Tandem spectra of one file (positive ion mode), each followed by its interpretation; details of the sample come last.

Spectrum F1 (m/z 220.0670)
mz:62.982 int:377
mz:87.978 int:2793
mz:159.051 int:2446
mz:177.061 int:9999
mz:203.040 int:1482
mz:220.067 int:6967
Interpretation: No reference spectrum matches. No formula scored well. Neutral losses: NH3 to 203.040, HNCO to 177.061. Retention time: 37 s.

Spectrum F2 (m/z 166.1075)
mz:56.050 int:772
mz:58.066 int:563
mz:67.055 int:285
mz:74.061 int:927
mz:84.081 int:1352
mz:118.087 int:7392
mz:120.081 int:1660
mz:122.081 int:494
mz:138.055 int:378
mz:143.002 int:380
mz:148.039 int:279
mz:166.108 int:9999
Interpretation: Tentatively 2-hydroxy-N,N-bis(2-hydroxyethyl)ethanamine oxide, [O-][N+](CCO)(CCO)CCO (C6H15NO4, [M+H]+). Estimated probability 0.61. Retention time: 40 s.
Assigned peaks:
- 56.050 = C3H6N+
- 58.066 = C3H8N+
- 74.061 = C3H8NO+ (loss of C3H8O3)
- 84.081 = C5H10N+ (loss of CH6O4)
- 118.087 = C5H12NO2+ (loss of CH4O2)
- 122.081 = C4H12NO3+ (loss of C2H4O)
- 166.108 = C6H16NO4+ precursor
Chance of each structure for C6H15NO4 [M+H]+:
- 2-hydroxy-N,N-bis(2-hydroxyethyl)ethanamine oxide, [O-][N+](CCO)(CCO)CCO (0.61)
- none of these (0.39)

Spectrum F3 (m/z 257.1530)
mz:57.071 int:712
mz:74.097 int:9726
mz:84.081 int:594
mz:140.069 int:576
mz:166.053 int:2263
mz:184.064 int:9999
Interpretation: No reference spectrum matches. No formula scored well. By mass alone: 84.081 C5H10N+, 74.097 C4H12N+. Retention time: 41 s.

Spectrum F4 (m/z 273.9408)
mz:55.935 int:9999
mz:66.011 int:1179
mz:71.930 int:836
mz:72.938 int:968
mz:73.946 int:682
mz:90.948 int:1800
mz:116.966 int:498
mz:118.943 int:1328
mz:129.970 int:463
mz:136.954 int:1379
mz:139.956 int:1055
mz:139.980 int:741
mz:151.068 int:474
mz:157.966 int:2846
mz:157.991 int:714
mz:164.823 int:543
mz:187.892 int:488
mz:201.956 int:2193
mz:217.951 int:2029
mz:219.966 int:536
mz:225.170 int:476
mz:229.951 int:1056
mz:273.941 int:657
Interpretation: Reads as inorganic or metal-containing ion. Estimated probability 0.65. Retention time: 58 s.

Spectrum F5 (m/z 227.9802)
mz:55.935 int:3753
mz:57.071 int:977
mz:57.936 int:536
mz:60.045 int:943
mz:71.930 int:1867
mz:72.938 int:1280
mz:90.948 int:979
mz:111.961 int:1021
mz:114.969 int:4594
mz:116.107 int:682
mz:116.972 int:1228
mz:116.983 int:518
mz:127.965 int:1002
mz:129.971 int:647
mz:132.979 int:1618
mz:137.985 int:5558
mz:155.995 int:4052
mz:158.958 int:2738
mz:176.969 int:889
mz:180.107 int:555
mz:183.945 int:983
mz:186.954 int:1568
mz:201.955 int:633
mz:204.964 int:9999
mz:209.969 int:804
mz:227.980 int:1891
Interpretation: Reads as inorganic or metal-containing ion. Estimated probability 0.65. Retention time: 61 s.

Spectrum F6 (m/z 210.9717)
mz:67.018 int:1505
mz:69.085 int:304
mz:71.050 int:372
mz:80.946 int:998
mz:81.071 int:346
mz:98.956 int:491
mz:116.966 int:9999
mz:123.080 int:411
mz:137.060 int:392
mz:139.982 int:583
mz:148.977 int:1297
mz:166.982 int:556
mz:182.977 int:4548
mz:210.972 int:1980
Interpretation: Reads as inorganic or metal-containing ion. Estimated probability 0.65. Retention time: 62 s.

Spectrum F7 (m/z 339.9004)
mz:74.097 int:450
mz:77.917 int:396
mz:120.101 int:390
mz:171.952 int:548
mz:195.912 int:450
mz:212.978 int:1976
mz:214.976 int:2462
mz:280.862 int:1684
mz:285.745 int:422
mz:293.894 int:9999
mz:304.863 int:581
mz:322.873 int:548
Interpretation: Reads as inorganic or metal-containing ion. Estimated probability 0.80. Retention time: 136 s.

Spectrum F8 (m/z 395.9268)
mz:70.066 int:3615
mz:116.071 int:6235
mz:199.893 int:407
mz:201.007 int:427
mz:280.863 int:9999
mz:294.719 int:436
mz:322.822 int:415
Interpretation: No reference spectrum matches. No formula scored well. By mass alone: 116.071 C5H10NO2+, 70.066 C4H8N+. Retention time: 192 s.

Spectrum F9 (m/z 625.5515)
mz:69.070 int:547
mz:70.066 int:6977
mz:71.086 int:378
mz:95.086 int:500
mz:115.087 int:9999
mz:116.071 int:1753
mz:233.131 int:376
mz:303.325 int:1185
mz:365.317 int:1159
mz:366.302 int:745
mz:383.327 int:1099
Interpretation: Likely formula C37H72N2O5 ([M+H]+, ion C37H73N2O5+). Estimated probability 0.96. Retention time: 611 s.
Assigned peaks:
- 69.070 = C5H9+
- 70.066 = C4H8N+
- 95.086 = C7H11+
- 115.087 = C5H11N2O+
- 116.071 = C5H10NO2+
- 365.317 = C22H41N2O2+
- 366.302 = C22H40NO3+
- 383.327 = C22H43N2O3+
Chance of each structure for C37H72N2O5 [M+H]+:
- Ornithine-containing lipid, CC(C)CCCCCCCCCCCC(=O)OC(CCCCCCCCCCCC(C)C)CC(=O)NC(CCCN)C(=O)O (0.15)
- CCCCCCCCCCCCCCC(CC(=O)NC(CCCN)C(=O)O)OC(=O)CCCCCCCCCCCC(C)C (in silico) (0.06)
- CCCCCCCCCCCCCCC(=O)OC(CCCCCCCCCCCCCC)CC(=O)NC(CCCN)C(=O)O (in silico) (0.03)
- none of these (0.76)

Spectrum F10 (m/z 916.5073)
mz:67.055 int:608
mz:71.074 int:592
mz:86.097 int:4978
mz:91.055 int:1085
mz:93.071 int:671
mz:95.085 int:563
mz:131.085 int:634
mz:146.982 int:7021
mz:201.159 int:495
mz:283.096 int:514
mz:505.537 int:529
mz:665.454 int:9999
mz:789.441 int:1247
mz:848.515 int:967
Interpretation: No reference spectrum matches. No formula scored well. By mass alone: 91.055 C7H7+, 86.097 C5H12N+. Retention time: 617 s.

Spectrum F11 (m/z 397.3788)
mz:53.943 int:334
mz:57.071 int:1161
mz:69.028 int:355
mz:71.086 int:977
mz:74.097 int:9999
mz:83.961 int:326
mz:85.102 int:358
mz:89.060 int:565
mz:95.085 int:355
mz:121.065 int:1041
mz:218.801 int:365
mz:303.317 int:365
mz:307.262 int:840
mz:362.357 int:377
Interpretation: Ion formula probably C24H49N2O2+. This ion alone may not settle the call. Estimated probability 0.66. Retention time: 620 s.
Assigned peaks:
- 57.071 = C4H9+
- 71.086 = C5H11+
- 74.097 = C4H12N+
- 121.065 = C8H9O+

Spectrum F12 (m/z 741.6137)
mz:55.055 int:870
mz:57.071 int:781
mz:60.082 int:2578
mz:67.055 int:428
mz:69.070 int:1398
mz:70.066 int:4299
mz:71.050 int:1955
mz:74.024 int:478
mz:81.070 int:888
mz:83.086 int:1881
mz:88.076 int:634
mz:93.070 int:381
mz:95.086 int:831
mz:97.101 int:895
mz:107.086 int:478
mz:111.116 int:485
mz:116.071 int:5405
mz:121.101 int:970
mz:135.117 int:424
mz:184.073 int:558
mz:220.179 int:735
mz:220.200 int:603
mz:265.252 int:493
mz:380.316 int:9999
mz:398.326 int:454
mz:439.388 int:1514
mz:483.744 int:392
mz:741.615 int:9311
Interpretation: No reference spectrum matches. No formula scored well. By mass alone: 121.101 C9H13+, 116.071 C5H10NO2+, 97.101 C7H13+, 95.086 C7H11+, 88.076 C4H10NO+, 83.086 C6H11+, 81.070 C6H9+, 71.050 C4H7O+, 70.066 C4H8N+, 69.070 C5H9+, 57.071 C4H9+. Retention time: 627 s.

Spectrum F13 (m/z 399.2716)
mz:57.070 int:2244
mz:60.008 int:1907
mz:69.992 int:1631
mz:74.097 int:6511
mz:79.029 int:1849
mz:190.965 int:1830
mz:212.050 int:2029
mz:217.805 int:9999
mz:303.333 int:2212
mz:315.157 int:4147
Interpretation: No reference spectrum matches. No formula scored well. By mass alone: 79.029 C4H3N2+, 74.097 C4H12N+, 57.070 C4H9+. Retention time: 630 s.

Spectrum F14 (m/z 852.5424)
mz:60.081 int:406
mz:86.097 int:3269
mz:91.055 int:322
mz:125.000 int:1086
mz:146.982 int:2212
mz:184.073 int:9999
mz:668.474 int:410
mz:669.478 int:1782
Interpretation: Ion formula probably C48H78NNaO8P+. What was isolated is the M+2 isotope of that ion. Estimated probability 0.81. Retention time: 639 s.

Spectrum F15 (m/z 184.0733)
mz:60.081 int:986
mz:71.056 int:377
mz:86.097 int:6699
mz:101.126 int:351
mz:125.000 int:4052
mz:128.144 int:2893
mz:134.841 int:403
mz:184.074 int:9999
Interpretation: Composition C5H15NO4P+; not identified further. Estimated probability 1.00. Retention time: 644 s.
Assigned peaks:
- 60.081 = C3H10N+
- 86.097 = C5H12N+ (loss of H3PO4)
- 125.000 = C2H6O4P+ (loss of C3H9N)
- 184.074 = C5H15NO4P+ precursor
Chance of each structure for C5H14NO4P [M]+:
- Phosphocholine, C[N+](C)(C)CCOP(=O)([O-])O (0.46)
- none of these (0.54)

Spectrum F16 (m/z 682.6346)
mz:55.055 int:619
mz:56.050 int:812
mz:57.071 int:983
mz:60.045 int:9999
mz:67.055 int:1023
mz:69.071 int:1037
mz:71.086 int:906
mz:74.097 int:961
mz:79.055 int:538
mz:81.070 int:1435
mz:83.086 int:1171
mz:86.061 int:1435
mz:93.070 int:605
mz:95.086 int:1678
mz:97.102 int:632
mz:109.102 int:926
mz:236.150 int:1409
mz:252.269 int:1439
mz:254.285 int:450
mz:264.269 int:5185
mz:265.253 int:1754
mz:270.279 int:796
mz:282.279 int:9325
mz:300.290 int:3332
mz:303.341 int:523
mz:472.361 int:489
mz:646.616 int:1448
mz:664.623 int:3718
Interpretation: Tentatively the lipid Cer 42:1;O4 (C42H83NO5, [M+H]+). Estimated probability 0.52. Retention time: 673 s.
Assigned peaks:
- 55.055 = C4H7+
- 56.050 = C3H6N+
- 57.071 = C4H9+
- 60.045 = C2H6NO+
- 67.055 = C5H7+
- 69.071 = C5H9+
- 71.086 = C5H11+
- 74.097 = C4H12N+
- 79.055 = C6H7+
- 81.070 = C6H9+
- 83.086 = C6H11+
- 86.061 = C4H8NO+
- 93.070 = C7H9+
- 95.086 = C7H11+
- 97.102 = C7H13+
- 109.102 = C8H13+
- 236.150 = C10H22NO5+
- 252.269 = C17H34N+
- 254.285 = C17H36N+
- 264.269 = C18H34N+
- 265.253 = C18H33O+
- 270.279 = C17H36NO+
- 282.279 = C18H36NO+
- 300.290 = C18H38NO2+
- 646.616 = C42H80NO3+ (loss of 2 H2O)

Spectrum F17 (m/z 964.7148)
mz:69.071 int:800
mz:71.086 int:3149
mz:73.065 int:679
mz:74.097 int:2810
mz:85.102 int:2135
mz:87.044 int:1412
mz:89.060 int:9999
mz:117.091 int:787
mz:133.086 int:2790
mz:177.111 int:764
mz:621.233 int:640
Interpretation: Composition C48H102NO17+; not identified further. A better scan would help confirm this. Estimated probability 0.95. Retention time: 674 s.
Assigned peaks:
- 69.071 = C5H9+
- 71.086 = C5H11+
- 73.065 = C4H9O+
- 85.102 = C6H13+
- 87.044 = C4H7O2+
- 89.060 = C4H9O2+
- 117.091 = C6H13O2+
- 133.086 = C6H13O3+

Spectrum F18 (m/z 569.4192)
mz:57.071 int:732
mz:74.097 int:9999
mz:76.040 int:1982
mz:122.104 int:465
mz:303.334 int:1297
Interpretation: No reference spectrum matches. No formula scored well. By mass alone: 76.040 C2H6NO2+, 74.097 C4H12N+, 57.071 C4H9+. Retention time: 677 s.

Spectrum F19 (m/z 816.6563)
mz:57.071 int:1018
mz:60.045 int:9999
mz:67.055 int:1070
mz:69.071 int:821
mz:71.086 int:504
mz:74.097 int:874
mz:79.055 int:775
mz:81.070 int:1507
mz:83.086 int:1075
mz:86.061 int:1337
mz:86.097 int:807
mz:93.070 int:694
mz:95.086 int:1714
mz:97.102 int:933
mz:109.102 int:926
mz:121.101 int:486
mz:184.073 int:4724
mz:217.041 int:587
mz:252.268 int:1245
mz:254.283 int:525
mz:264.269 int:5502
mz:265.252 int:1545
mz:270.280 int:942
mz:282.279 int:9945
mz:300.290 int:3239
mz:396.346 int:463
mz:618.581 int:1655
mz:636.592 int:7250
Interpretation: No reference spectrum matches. No formula scored well. By mass alone: 109.102 C8H13+, 97.102 C7H13+, 95.086 C7H11+, 93.070 C7H9+, 86.097 C5H12N+, 86.061 C4H8NO+, 83.086 C6H11+, 81.070 C6H9+, 79.055 C6H7+, 74.097 C4H12N+, 71.086 C5H11+, 67.055 C5H7+, 60.045 C2H6NO+, 57.071 C4H9+. Retention time: 681 s.

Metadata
Source given for the study: environmental samples
Mass spectrometer: Q Exactive HF
Preparation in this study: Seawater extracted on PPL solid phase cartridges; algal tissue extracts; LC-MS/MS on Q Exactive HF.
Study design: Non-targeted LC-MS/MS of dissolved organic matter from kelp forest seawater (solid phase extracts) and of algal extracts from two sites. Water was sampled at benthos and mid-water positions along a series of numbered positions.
Setting: kelp forest site 2
Material: algal tissue extract
Dataset: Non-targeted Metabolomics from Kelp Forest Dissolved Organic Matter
